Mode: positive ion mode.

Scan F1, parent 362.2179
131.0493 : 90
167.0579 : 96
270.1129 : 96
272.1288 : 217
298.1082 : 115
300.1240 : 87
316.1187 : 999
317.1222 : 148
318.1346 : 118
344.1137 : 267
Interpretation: Best ion formula, uncertain: C17H32NO7+. A better scan would help confirm this. Much of the strong signal is not assigned to this ion. tR 274 s.

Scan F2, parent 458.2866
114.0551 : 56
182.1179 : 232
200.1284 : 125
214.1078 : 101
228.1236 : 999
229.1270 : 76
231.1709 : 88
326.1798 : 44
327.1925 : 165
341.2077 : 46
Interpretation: Ion C22H40N3O7+, likely [M+H]+ of C22H39N3O7; structure open. Estimated probability 0.89. tR 276 s.
Peak assignments: 114.0551: C5H8NO2+ | 182.1179: C10H16NO2+ | 200.1284: C10H18NO3+ | 214.1078: C10H16NO4+ | 228.1236: C11H18NO4+ | 231.1709: C11H23N2O3+ | 327.1925: C16H27N2O5+ (loss of C6H13NO2) | 341.2077: C17H29N2O5+ (loss of C5H11NO2)

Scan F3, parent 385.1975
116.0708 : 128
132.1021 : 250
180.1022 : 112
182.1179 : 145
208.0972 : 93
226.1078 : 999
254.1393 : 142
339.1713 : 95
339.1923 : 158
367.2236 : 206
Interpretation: Ion C18H29N2O7+, likely [M+H]+ of C18H28N2O7; structure open. Likely class: Carboxylic acids and derivatives. Estimated probability 0.85. tR 281 s.
Peak assignments: 116.0708: C5H10NO2+ | 132.1021: C6H14NO2+ | 180.1022: C10H14NO2+ | 182.1179: C10H16NO2+ | 208.0972: C11H14NO3+ (loss of C7H15NO4) | 226.1078: C11H16NO4+ (loss of C7H13NO3) | 254.1393: C13H20NO4+ (loss of C5H9NO3) | 339.1923: C17H27N2O5+ (loss of CH2O2)

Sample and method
Source: Bacillus sp. YR335
Acquired on: Q Exactive
Extract: methanol-water (1:1)
Method: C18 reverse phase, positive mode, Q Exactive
Medium: R2A
Strain: Bacillus sp. YR335
Material: culture supernatant
Study: Populus trees 153 microbial isolates
Repository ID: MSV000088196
